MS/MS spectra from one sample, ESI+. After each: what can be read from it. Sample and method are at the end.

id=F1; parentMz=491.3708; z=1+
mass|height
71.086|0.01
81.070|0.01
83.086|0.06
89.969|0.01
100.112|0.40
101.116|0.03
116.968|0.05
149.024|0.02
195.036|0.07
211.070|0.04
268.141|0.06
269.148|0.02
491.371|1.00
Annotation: Tentative composition C28H52NaO5+. This ion alone may not settle the call. Eluted at 6.2 min.

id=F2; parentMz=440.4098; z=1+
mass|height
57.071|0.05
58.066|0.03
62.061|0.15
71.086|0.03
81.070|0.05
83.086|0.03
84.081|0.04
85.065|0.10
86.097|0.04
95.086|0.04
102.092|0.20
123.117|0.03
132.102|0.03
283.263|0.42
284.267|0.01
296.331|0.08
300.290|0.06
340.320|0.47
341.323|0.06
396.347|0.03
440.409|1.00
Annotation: Ion C27H54NO3+, likely [M+H]+ of C27H53NO3; structure open. Likely class: Fatty Acyls. Confidence 0.96. Eluted at 6.2 min.
Peak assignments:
- 57.071: C4H9+
- 58.066: C3H8N+
- 62.061: C2H8NO+
- 71.086: C5H11+
- 81.070: C6H9+
- 83.086: C6H11+
- 84.081: C5H10N+
- 85.065: C5H9O+
- 86.097: C5H12N+
- 95.086: C7H11+
- 102.092: C5H12NO+
- 123.117: C9H15+
- 132.102: C6H14NO2+
- 283.263: C18H35O2+ (loss of C9H19NO)
- 300.290: C18H38NO2+ (loss of C9H16O)
- 396.347: C24H46NO3+ (loss of C3H8)
- 440.409: C27H54NO3+ precursor
Possible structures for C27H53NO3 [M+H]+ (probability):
- CCCCCCCCCCCCCCCC(=O)OCCN1C(C)(C)CC(O)CC1(C)C (in silico), p=0.20
- other, p=0.80

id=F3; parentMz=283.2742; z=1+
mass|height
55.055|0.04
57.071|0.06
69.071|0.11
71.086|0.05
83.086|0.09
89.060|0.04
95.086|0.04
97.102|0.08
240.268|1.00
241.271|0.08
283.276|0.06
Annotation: Ion C17H35N2O+, likely [M+H]+ of C17H34N2O; structure open. Eluted at 6.2 min.

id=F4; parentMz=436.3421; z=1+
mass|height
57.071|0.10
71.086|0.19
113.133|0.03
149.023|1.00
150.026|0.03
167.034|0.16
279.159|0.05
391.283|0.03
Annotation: Ion C26H46NO4+, likely [M+NH4]+ of C26H42O4; structure open. Likely class: Benzene and substituted derivatives. Confidence 0.92. Eluted at 6.2 min.
Peak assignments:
- 57.071: C4H9+
- 71.086: C5H11+
- 149.023: C8H5O3+
- 167.034: C8H7O4+
Possible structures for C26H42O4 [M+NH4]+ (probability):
- Dinonyl phthalate, CCCCCCCCCOC(=O)c1ccccc1C(=O)OCCCCCCCCC, p=0.11
- Octyl decyl phthalate, CCCCCCCCCCOC(=O)c1ccccc1C(=O)OCCCCCCCC, p=0.05
- 1-O-heptyl 2-O-undecyl benzene-1,2-dicarboxylate, CCCCCCCCCCCOC(=O)c1ccccc1C(=O)OCCCCCCC, p=0.04
- bis(2-ethylheptyl) benzene-1,2-dicarboxylate, CCCCCC(CC)COC(=O)c1ccccc1C(=O)OCC(CC)CCCCC, p=0.03
- other, p=0.77

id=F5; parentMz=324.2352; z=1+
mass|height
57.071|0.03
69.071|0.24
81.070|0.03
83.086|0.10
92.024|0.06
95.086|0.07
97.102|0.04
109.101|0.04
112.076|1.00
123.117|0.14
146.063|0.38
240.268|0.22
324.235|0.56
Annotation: Tentative composition C19H34NOS+. Confidence 0.51. Eluted at 6.3 min.
Peak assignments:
- 69.071: C5H9+
- 83.086: C6H11+
- 95.086: C7H11+
- 112.076: C6H10NO+
- 123.117: C9H15+
- 146.063: C6H12NOS+ (loss of C13H22)
- 324.235: C19H34NOS+ precursor

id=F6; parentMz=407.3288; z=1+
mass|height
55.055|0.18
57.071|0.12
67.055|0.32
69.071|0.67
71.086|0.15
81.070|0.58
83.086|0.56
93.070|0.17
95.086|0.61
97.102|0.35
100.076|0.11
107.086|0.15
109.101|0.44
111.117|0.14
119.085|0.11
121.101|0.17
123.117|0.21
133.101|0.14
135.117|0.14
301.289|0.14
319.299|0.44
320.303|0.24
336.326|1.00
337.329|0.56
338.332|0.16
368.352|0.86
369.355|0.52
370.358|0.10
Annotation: By mass alone: 133.101 C10H13+, 123.117 C9H15+, 121.101 C9H13+, 119.085 C9H11+, 111.117 C8H15+, 109.101 C8H13+, 107.086 C8H11+, 100.076 C5H10NO+, 97.102 C7H13+, 95.086 C7H11+, 93.070 C7H9+, 83.086 C6H11+, 81.070 C6H9+, 71.086 C5H11+, 69.071 C5H9+, 67.055 C5H7+. Eluted at 6.3 min.

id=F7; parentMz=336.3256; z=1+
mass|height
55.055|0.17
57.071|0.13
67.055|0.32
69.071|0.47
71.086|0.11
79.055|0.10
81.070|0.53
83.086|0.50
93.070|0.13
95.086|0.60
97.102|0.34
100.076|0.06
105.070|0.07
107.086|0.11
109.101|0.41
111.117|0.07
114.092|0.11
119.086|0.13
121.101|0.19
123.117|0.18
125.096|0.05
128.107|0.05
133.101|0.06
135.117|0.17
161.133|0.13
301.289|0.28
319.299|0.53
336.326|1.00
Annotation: A weak lead: FA 22:2 amide, C22H41NO, [M+H]+. Confidence 0.92. Eluted at 6.3 min.
Peak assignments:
- 55.055: C4H7+
- 57.071: C4H9+
- 67.055: C5H7+
- 69.071: C5H9+
- 71.086: C5H11+
- 79.055: C6H7+
- 81.070: C6H9+
- 83.086: C6H11+
- 93.070: C7H9+
- 95.086: C7H11+
- 97.102: C7H13+
- 100.076: C5H10NO+
- 105.070: C8H9+
- 107.086: C8H11+
- 109.101: C8H13+
- 111.117: C8H15+
- 114.092: C6H12NO+
- 119.086: C9H11+
- 121.101: C9H13+
- 123.117: C9H15+
- 125.096: C8H13O+
- 128.107: C7H14NO+
- 133.101: C10H13+
- 135.117: C10H15+
- 161.133: C12H17+ (loss of C10H25NO)
- 301.289: C22H37+ (loss of H2O + NH3)
- 336.326: C22H42NO+ precursor

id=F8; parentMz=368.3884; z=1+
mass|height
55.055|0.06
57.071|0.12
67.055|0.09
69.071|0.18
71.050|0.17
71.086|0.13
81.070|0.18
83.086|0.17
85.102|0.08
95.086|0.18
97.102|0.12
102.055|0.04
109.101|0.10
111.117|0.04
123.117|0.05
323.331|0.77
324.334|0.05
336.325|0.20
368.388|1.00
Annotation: Ion formula C24H50NO+; adduct and structure open. Confidence 0.92. Eluted at 6.3 min.
Peak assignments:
- 55.055: C4H7+
- 57.071: C4H9+
- 67.055: C5H7+
- 69.071: C5H9+
- 71.050: C4H7O+
- 71.086: C5H11+
- 81.070: C6H9+
- 83.086: C6H11+
- 85.102: C6H13+
- 95.086: C7H11+
- 97.102: C7H13+
- 109.101: C8H13+
- 111.117: C8H15+
- 123.117: C9H15+
- 368.388: C24H50NO+ precursor

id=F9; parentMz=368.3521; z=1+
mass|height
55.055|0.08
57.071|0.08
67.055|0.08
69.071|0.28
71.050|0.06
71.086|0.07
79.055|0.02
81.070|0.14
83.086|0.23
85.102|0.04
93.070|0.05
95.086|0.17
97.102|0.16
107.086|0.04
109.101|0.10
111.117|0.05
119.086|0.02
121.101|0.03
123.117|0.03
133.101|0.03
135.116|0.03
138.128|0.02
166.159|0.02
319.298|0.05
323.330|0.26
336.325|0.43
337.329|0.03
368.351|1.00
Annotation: By mass alone: 138.128 C9H16N+, 133.101 C10H13+, 123.117 C9H15+, 121.101 C9H13+, 119.086 C9H11+, 111.117 C8H15+, 109.101 C8H13+, 107.086 C8H11+, 97.102 C7H13+, 95.086 C7H11+, 93.070 C7H9+, 85.102 C6H13+, 83.086 C6H11+, 81.070 C6H9+, 79.055 C6H7+, 71.086 C5H11+, 71.050 C4H7O+, 69.071 C5H9+, 67.055 C5H7+. Eluted at 6.3 min.

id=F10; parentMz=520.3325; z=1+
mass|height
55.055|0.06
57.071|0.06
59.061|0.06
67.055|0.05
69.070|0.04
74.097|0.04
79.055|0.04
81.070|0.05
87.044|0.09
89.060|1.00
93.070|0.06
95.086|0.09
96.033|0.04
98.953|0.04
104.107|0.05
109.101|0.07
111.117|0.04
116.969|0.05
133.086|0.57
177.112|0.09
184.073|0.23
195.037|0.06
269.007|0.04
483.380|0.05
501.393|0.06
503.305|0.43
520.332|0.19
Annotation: [M+NH4]+ of C22H46O12; probably undecaethylene glycol, OCCOCCOCCOCCOCCOCCOCCOCCOCCOCCOCCO or a near isomer. Likely class: Organooxygen compounds. Confidence 0.70. Eluted at 6.3 min.
Peak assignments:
- 55.055: C4H7+
- 57.071: C4H9+
- 67.055: C5H7+
- 69.070: C5H9+
- 81.070: C6H9+
- 87.044: C4H7O2+
- 89.060: C4H9O2+
- 93.070: C7H9+
- 95.086: C7H11+
- 109.101: C8H13+
- 111.117: C8H15+
- 133.086: C6H13O3+
- 177.112: C8H17O4+
- 184.073: C9H12O4+•
- 520.332: C22H50NO12+ precursor
Possible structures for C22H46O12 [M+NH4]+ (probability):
- undecaethylene glycol, OCCOCCOCCOCCOCCOCCOCCOCCOCCOCCOCCO, p=0.36
- other, p=0.64

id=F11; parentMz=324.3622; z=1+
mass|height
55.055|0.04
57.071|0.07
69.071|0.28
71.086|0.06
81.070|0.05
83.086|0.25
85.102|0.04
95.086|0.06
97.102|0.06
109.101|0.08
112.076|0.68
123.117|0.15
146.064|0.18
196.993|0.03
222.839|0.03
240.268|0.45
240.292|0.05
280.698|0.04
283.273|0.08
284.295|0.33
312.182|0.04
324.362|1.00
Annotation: Ion formula C22H46N+; adduct and structure open. Eluted at 6.2 min.

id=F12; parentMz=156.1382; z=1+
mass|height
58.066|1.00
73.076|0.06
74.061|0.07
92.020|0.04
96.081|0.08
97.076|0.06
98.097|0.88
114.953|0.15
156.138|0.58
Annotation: [M+H]+ of C9H17NO; best candidate, uncertain: Triacetonamine, CC1(C)CC(=O)CC(C)(C)N1. Confidence 0.66. Eluted at 6.3 min.
Peak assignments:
- 58.066: C3H8N+ (loss of C6H10O)
- 74.061: C3H8NO+ (loss of C6H10)
- 96.081: C6H10N+ (loss of C3H8O)
- 98.097: C6H12N+ (loss of C3H6O)
- 156.138: C9H18NO+ precursor
Possible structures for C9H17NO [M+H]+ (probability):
- Triacetonamine, CC1(C)CC(=O)CC(C)(C)N1, p=0.66
- other, p=0.34

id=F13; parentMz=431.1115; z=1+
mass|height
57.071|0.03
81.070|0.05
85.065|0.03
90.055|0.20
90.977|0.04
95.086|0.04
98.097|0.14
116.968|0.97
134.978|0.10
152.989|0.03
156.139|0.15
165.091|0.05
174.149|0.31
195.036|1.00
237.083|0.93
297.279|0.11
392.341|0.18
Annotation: By mass alone: 156.139 C9H18NO+, 98.097 C6H12N+, 90.055 C3H8NO2+, 81.070 C6H9+. Eluted at 6.3 min.

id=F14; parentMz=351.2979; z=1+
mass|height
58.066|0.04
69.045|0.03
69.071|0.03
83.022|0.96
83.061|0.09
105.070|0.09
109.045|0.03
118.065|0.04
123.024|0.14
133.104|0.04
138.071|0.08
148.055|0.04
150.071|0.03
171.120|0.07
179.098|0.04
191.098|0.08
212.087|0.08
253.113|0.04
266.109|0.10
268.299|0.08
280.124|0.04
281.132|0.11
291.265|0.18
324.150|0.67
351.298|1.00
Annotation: By mass alone: 105.070 C8H9+, 83.061 C4H7N2+. Eluted at 6.2 min.

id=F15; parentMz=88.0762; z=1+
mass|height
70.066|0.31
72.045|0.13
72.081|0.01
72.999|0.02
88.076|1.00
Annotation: Ion C4H10NO+, likely [M+H]+ of C4H9NO; structure open. Confidence 0.83. Eluted at 6.3 min.
Peak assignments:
- 70.066: C4H8N+ (loss of H2O)
- 72.045: C3H6NO+ (loss of CH4)
- 88.076: C4H10NO+ precursor

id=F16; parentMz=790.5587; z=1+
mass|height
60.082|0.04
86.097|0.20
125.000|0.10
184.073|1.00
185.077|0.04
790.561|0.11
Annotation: A weak lead: PC 34:2;O2, C42H80NO10P, [M+H]+. Confidence 0.63. Eluted at 6.2 min.
Peak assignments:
- 86.097: C5H12N+
- 125.000: C2H6O4P+
- 184.073: C5H15NO4P+
- 790.561: C42H81NO10P+ precursor

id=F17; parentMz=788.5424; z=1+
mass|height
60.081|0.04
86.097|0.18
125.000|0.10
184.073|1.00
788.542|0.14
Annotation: Probably PS 36:2, C42H78NO10P, as [M+H]+. Confidence 0.85. Eluted at 6.3 min.
Peak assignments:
- 86.097: C5H12N+
- 125.000: C2H6O4P+
- 184.073: C5H15NO4P+
- 788.542: C42H79NO10P+ precursor

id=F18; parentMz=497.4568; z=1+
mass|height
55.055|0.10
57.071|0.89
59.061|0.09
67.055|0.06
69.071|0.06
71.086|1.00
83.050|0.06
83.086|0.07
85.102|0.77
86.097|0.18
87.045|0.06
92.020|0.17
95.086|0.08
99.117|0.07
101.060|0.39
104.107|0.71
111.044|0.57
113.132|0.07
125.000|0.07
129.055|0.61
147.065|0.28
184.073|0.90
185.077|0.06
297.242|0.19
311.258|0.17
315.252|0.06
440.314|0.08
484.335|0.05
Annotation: By mass alone: 129.055 C6H9O3+, 113.132 C8H17+, 111.044 C6H7O2+, 104.107 C5H14NO+, 101.060 C5H9O2+, 99.117 C7H15+, 95.086 C7H11+, 87.045 C4H7O2+, 86.097 C5H12N+, 85.102 C6H13+, 83.086 C6H11+, 83.050 C5H7O+, 71.086 C5H11+, 69.071 C5H9+, 67.055 C5H7+, 59.061 C2H7N2+. Commonly read as 104.107 (choline), though other structures fit. Eluted at 6.2 min.

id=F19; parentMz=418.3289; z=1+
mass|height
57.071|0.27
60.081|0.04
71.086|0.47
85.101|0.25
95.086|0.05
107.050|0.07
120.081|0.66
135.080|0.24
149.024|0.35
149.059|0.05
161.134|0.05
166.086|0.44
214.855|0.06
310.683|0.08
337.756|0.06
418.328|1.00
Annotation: Ion C24H45NNaO3+, likely [M+Na]+ of C24H45NO3; structure open. Likely class: Carboxylic acids and derivatives. This ion alone may not settle the call. Confidence 0.88. Eluted at 6.2 min.
Peak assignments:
- 57.071: C4H9+
- 60.081: C3H10N+
- 71.086: C5H11+
- 85.101: C6H13+
- 95.086: C7H11+
- 107.050: C7H7O+
- 120.081: C8H10N+
- 135.080: C9H11O+
- 166.086: C9H12NO2+
- 418.328: C24H45NNaO3+ precursor

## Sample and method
Source: Homo sapiens
Instrument: Q-Exactive MS
Study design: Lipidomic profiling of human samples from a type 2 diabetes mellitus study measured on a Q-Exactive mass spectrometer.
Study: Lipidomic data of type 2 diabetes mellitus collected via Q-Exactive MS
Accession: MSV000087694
